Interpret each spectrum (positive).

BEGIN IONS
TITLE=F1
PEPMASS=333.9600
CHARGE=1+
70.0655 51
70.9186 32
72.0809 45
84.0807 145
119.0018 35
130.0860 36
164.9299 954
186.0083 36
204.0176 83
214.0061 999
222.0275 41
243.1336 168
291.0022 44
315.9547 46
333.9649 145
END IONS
Low-mass fragments fit 84.0807 C5H10N+, 70.0655 C4H8N+. RT = 0.3 min

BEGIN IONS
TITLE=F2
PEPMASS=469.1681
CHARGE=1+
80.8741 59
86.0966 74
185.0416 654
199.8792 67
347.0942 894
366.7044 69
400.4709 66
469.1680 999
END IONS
Best ion formula, uncertain: C20H30NaO11+. (p = 0.55). RT = 2.9 min.
Possible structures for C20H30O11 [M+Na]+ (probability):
  CCc1ccc(OC2OC(CO)C(OC3OC(CO)C(O)C(O)C3O)C(O)C2O)cc1, p=0.10
  CCc1ccc(OC2OC(CO)C(O)C(O)C2OC2OC(CO)C(O)C(O)C2O)cc1 (in silico), p=0.06
  other, p=0.84
Peaks:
  185.0416: C6H10NaO5+
  347.0942: C12H20NaO10+
  469.1680: C20H30NaO11+ (precursor)

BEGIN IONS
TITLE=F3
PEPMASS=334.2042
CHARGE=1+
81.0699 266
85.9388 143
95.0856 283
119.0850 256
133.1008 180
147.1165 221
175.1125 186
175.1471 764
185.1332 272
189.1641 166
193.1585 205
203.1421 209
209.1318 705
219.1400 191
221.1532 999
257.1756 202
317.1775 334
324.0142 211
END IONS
Best ion formula, uncertain: C16H32NO4S+. (p = 0.56). RT = 4.0 min.
Peaks:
  81.0699: C6H9+
  95.0856: C7H11+
  119.0850: C9H11+
  133.1008: C10H13+
  147.1165: C11H15+
  175.1125: C12H15O+
  175.1471: C13H19+
  185.1332: C14H17+
  189.1641: C14H21+
  193.1585: C13H21O+
  203.1421: C14H19O+
  221.1532: C14H21O2+
  317.1775: C16H29O4S+ loss of NH3

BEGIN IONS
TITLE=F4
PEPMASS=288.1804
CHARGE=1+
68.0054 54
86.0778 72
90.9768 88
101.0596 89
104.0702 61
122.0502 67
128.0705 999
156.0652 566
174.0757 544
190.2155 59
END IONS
Ion C14H26NO5+, likely [M+H]+ of C14H25NO5; structure open. Likely class: Carboxylic acids and derivatives. (p = 0.88). RT = 2.7 min.
Peaks:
  101.0596: C5H9O2+
  104.0702: C4H10NO2+
  128.0705: C6H10NO2+
  156.0652: C7H10NO3+
  174.0757: C7H12NO4+

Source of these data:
Organism: Rattus
Acquired on: Q Exactive
Preparation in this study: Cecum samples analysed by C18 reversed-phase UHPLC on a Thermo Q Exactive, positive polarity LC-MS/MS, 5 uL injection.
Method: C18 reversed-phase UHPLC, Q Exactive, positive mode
Material: cecum
Dataset: SEED - Rat Cecum
